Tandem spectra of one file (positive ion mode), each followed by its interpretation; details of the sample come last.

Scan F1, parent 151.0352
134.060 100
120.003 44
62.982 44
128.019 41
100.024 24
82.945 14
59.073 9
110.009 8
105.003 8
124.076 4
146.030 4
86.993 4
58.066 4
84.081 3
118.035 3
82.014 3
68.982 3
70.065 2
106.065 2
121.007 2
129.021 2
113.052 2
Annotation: Probably not a sample metabolite as such: magnesium adduct ion, MgC5H7N2O2+. (p = 0.65). tR 0.2 min.

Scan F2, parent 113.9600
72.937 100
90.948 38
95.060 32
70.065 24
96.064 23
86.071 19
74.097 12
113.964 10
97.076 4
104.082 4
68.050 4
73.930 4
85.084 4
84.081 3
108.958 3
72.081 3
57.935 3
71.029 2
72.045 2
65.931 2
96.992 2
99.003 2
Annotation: Reads as inorganic or metal-containing ion. This scan alone may not settle the call. (p = 0.78). tR 0.2 min.

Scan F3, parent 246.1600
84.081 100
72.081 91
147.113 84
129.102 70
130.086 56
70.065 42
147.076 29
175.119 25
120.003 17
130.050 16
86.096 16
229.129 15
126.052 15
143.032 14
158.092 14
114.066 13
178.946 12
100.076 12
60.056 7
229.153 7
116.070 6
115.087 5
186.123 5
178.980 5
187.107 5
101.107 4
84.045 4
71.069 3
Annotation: Fragments with one fitting formula: 115.087 C5H11N2O+, 114.066 C4H8N3O+, 100.076 C5H10NO+, 86.096 C5H12N+, 84.081 C5H10N+, 72.081 C4H10N+, 70.065 C4H8N+. tR 0.3 min.

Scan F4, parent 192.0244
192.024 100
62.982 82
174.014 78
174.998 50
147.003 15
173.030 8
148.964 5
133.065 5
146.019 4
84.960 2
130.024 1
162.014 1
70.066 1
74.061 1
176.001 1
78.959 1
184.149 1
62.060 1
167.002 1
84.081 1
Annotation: Precursor loses NH3 to 174.998, H2O to 174.014, CH3NO to 147.003, C5H7NO3 to 62.982. tR 0.3 min.

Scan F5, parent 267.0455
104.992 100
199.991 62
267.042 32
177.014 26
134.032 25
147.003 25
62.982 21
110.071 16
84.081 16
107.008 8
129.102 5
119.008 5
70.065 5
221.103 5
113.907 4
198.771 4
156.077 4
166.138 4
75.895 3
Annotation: Precursor loses C6H10O5 to 104.992. Formula candidates: C7H11N2O9+, score 0.63. The first would be C7H10N2O9 as [M+H]+. Assuming C7H11N2O9+: fragment formulas: 177.014 C4H5N2O6+, 147.003 C3H3N2O5+, 119.008 C2H3N2O4+, 70.065 C4H8N+. tR 0.3 min.

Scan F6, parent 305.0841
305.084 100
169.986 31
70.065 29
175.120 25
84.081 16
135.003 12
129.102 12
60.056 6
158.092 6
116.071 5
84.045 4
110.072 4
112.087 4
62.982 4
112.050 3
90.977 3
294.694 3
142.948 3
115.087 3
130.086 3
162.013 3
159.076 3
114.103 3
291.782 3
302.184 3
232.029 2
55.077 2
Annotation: Fragments with one fitting formula: 159.076 C6H11N2O3+, 158.092 C6H12N3O2+, 130.086 C6H12NO2+, 116.071 C5H10NO2+, 112.050 C4H6N3O+, 84.081 C5H10N+, 84.045 C4H6NO+, 70.065 C4H8N+. tR 0.3 min.

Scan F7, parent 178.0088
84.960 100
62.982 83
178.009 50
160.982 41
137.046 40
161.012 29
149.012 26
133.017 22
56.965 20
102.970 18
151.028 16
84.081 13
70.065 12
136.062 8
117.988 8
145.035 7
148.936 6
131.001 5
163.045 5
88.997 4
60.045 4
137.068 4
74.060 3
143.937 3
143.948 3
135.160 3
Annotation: Precursor loses NH3 to 160.982. tR 0.3 min.

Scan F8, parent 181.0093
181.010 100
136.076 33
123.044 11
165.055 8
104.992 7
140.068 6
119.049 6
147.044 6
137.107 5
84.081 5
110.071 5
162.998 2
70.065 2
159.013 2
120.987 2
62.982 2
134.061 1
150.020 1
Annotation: No confident match or formula. tR 0.3 min.

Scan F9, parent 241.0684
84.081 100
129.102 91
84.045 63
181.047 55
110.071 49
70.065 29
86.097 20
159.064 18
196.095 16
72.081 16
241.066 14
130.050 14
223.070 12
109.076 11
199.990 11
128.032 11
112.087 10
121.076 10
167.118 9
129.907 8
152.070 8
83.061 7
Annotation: Precursor loses C2H4O2 to 181.047. Fragments with one fitting formula: 130.050 C5H8NO3+, 121.076 C7H9N2+, 110.071 C5H8N3+, 109.076 C6H9N2+, 84.045 C4H6NO+, 83.061 C4H7N2+, 70.065 C4H8N+. tR 0.3 min.

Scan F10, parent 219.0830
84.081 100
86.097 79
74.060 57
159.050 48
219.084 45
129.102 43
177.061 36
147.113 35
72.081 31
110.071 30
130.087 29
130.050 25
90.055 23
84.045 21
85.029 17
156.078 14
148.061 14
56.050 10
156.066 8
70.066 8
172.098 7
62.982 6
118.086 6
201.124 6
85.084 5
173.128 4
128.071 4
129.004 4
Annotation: Unknown. tR 0.3 min.

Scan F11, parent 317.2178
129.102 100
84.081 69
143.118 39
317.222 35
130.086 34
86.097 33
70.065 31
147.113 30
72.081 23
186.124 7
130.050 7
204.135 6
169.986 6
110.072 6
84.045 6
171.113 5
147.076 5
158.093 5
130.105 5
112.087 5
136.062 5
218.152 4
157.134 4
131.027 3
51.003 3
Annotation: Tentatively isoleucylglycyllysine, CCC(C)C(N)C(=O)NCC(=O)NC(CCCCN)C(=O)O or a related isomer (C14H28N4O4, [M+H]+). Class: Polypeptides. (p = 0.51). tR 0.3 min.
Annotated peaks: m/z 70.065 C4H8N+; m/z 72.081 C4H10N+; m/z 84.045 C4H6NO+; m/z 84.081 C5H10N+; m/z 86.097 C5H12N+; m/z 110.072 C5H8N3+; m/z 112.087 C5H10N3+; m/z 129.102 C6H13N2O+ loss of C8H16N2O3; m/z 130.050 C5H8NO3+ loss of C9H21N3O; m/z 130.086 C6H12NO2+ loss of C8H17N3O2; m/z 143.118 C7H15N2O+ loss of C7H14N2O3; m/z 147.076 C5H11N2O3+ loss of C9H18N2O; m/z 147.113 C6H15N2O2+ loss of C8H14N2O2; m/z 158.093 C6H12N3O2+ loss of C8H17NO2; m/z 171.113 C8H15N2O2+ loss of C6H14N2O2; m/z 186.124 C8H16N3O2+ loss of C6H13NO2; m/z 204.135 C8H18N3O3+ loss of C6H11NO; m/z 317.222 precursor
Chance of each structure for C14H28N4O4 [M+H]+: 0.15 leucylglycyllysine, CC(C)CC(N)C(=O)NCC(=O)NC(CCCCN)C(=O)O; 0.06 isoleucylglycyllysine, CCC(C)C(N)C(=O)NCC(=O)NC(CCCCN)C(=O)O; 0.79 not listed

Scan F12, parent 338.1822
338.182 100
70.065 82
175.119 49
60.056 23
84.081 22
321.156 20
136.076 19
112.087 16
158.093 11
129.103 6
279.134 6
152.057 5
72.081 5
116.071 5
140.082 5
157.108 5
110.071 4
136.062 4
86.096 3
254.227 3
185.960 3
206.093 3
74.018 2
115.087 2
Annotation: Tentatively Arginyltyrosine, N=C(N)NCCCC(N)C(=O)NC(Cc1ccc(O)cc1)C(=O)O or a related isomer (C15H23N5O4, [M+H]+). Class: Carboxylic acids and derivatives. (p = 0.51). tR 0.4 min.
Annotated peaks: m/z 70.065 C4H8N+; m/z 72.081 C4H10N+; m/z 84.081 C5H10N+; m/z 110.071 C5H8N3+; m/z 112.087 C5H10N3+; m/z 116.071 C5H10NO2+; m/z 129.103 C6H13N2O+; m/z 136.062 C5H6N5+; m/z 136.076 C8H10NO+; m/z 140.082 C6H10N3O+ loss of C9H14N2O3; m/z 152.057 C5H6N5O+ loss of C10H18O3; m/z 157.108 C6H13N4O+ loss of C9H11NO3; m/z 158.093 C6H12N3O2+ loss of C9H12N2O2; m/z 175.119 C6H15N4O2+ loss of C9H9NO2; m/z 279.134 C14H19N2O4+ loss of CH5N3; m/z 321.156 C15H21N4O4+ loss of NH3; m/z 338.182 precursor
Chance of each structure for C15H23N5O4 [M+H]+: 0.25 Arginyltyrosine, N=C(N)NCCCC(N)C(=O)NC(Cc1ccc(O)cc1)C(=O)O; 0.10 Kyotorphin, N=C(N)NCCCC(NC(=O)C(N)Cc1ccc(O)cc1)C(=O)O; 0.65 not listed

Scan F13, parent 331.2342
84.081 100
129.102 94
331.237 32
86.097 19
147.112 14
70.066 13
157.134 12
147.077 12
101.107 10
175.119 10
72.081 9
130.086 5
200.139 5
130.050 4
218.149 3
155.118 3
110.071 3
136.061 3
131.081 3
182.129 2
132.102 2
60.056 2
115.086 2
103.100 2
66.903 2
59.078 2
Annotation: Tentatively Lys-Ala-Leu, CC(C)CC(NC(=O)C(C)NC(=O)C(N)CCCCN)C(=O)O or a related isomer (C15H30N4O4, [M+H]+). Class: Polypeptides. (p = 0.52). tR 0.4 min.
Annotated peaks: m/z 70.066 C4H8N+; m/z 72.081 C4H10N+; m/z 84.081 C5H10N+; m/z 86.097 C5H12N+; m/z 101.107 C5H13N2+; m/z 129.102 C6H13N2O+; m/z 130.086 C6H12NO2+; m/z 147.077 C5H11N2O3+ loss of C10H20N2O; m/z 147.112 C6H15N2O2+ loss of C9H16N2O2; m/z 157.134 C8H17N2O+ loss of C7H14N2O3; m/z 175.119 C6H15N4O2+ loss of C9H16O2; m/z 200.139 C9H18N3O2+ loss of C6H13NO2; m/z 331.237 precursor
Chance of each structure for C15H30N4O4 [M+H]+: 0.30 Lys-Ala-Ile, CCC(C)C(NC(=O)C(C)NC(=O)C(N)CCCCN)C(=O)O; 0.12 Lys-Ala-Leu, CC(C)CC(NC(=O)C(C)NC(=O)C(N)CCCCN)C(=O)O; 0.05 Lys-Ile-Ala, CCC(C)C(NC(=O)C(N)CCCCN)C(=O)NC(C)C(=O)O; 0.53 not listed

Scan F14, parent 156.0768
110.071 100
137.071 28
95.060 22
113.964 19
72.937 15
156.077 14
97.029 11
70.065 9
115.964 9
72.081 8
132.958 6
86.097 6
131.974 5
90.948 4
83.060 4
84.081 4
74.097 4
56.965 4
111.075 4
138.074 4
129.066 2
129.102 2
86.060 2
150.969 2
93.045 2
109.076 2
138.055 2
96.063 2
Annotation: Likely histidine, NC(Cc1c[nH]cn1)C(=O)O (C6H9N3O2, [M+H]+). Class: Carboxylic acids and derivatives. (p = 0.86). tR 0.4 min.
Annotated peaks: m/z 70.065 C4H8N+ loss of C2H2N2O2; m/z 72.081 C4H10N+ loss of C2N2O2; m/z 83.060 C4H7N2+ (piece *Cc1c[nH]cn1); m/z 95.060 C5H7N2+ loss of CH3NO2; m/z 97.029 C5H5O2+ loss of CH5N3; m/z 110.071 C5H8N3+ histidine immonium; m/z 156.077 precursor
Chance of each structure for C6H9N3O2 [M+H]+: 0.86 histidine, NC(Cc1c[nH]cn1)C(=O)O; 0.14 not listed

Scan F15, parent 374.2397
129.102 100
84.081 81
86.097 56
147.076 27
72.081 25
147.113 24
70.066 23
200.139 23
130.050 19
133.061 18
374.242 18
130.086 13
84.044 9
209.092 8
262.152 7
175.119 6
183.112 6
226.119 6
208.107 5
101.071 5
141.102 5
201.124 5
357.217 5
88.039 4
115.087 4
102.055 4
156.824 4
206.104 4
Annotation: Tentatively asparagylleucyllysine, CC(C)CC(NC(=O)C(N)CC(N)=O)C(=O)NC(CCCCN)C(=O)O or a related isomer (C16H31N5O5, [M+H]+). Class: Polypeptides. (p = 0.51). tR 0.4 min.
Annotated peaks: m/z 70.066 C4H8N+; m/z 72.081 C4H10N+; m/z 84.044 C4H6NO+; m/z 84.081 C5H10N+; m/z 86.097 C5H12N+; m/z 88.039 C3H6NO2+; m/z 101.071 C4H9N2O+; m/z 102.055 C4H8NO2+; m/z 115.087 C5H11N2O+; m/z 129.102 C6H13N2O+; m/z 130.050 C5H8NO3+; m/z 130.086 C6H12NO2+; m/z 133.061 C4H9N2O3+; m/z 141.102 C7H13N2O+; m/z 147.076 C5H11N2O3+; m/z 147.113 C6H15N2O2+; m/z 175.119 C6H15N4O2+ loss of C10H17NO3; m/z 183.112 C9H15N2O2+ loss of C7H17N3O3; m/z 200.139 C9H18N3O2+ loss of C7H14N2O3; m/z 201.124 C9H17N2O3+ loss of C7H15N3O2; m/z 226.119 C10H16N3O3+ loss of C6H16N2O2; m/z 262.152 C9H20N5O4+ loss of C7H12O; m/z 374.242 precursor
Chance of each structure for C16H31N5O5 [M+H]+: 0.20 asparagylleucyllysine, CC(C)CC(NC(=O)C(N)CC(N)=O)C(=O)NC(CCCCN)C(=O)O; 0.07 asparagylisoleucyllysine, CCC(C)C(NC(=O)C(N)CC(N)=O)C(=O)NC(CCCCN)C(=O)O; 0.73 not listed

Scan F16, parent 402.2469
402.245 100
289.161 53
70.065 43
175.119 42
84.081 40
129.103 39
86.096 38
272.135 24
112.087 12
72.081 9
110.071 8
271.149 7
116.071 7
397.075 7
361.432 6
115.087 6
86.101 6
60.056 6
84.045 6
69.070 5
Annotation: Best ion formula, uncertain: C16H32N7O5+. (p = 0.71). tR 0.4 min.
Annotated peaks: m/z 69.070 C5H9+; m/z 70.065 C4H8N+; m/z 72.081 C4H10N+; m/z 84.045 C4H6NO+; m/z 84.081 C5H10N+; m/z 86.096 C5H12N+; m/z 110.071 C5H8N3+; m/z 112.087 C5H10N3+; m/z 115.087 C5H11N2O+; m/z 116.071 C5H10NO2+; m/z 129.103 C6H13N2O+; m/z 175.119 C6H15N4O2+; m/z 272.135 C10H18N5O4+ loss of C6H14N2O; m/z 289.161 C10H21N6O4+ loss of C6H11NO; m/z 402.245 precursor

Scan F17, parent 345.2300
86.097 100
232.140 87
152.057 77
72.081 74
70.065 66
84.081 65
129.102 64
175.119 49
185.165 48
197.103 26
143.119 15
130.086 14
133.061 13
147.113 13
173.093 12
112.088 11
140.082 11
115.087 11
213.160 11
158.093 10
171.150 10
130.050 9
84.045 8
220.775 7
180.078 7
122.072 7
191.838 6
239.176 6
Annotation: Fragments with one fitting formula: 147.113 C6H15N2O2+, 143.119 C7H15N2O+, 140.082 C6H10N3O+, 130.086 C6H12NO2+, 130.050 C5H8NO3+, 129.102 C6H13N2O+, 115.087 C5H11N2O+, 86.097 C5H12N+, 84.081 C5H10N+, 84.045 C4H6NO+, 72.081 C4H10N+, 70.065 C4H8N+. tR 0.4 min.

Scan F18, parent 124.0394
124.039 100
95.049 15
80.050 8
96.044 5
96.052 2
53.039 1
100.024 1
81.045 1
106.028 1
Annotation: The ion is C6H6NO2+. tR 0.4 min.

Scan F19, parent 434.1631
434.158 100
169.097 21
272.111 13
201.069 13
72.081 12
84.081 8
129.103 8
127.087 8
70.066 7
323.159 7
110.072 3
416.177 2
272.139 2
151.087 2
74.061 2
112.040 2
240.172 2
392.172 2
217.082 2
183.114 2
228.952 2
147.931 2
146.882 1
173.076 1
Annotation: Precursor loses C6H10O5 to 272.111. Fragments with one fitting formula: 169.097 C8H13N2O2+, 151.087 C8H11N2O+, 129.103 C6H13N2O+, 127.087 C6H11N2O+, 112.040 C5H6NO2+, 84.081 C5H10N+, 74.061 C3H8NO+, 72.081 C4H10N+, 70.066 C4H8N+. tR 0.4 min.

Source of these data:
Sample origin: Rattus norvegicus
Instrument: Q Exactive
Method: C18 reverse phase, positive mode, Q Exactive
Setting: site NY
Extract: 50% MeOH
Material: cecum
Title: CMI - SEED - Cecum Metabolomics
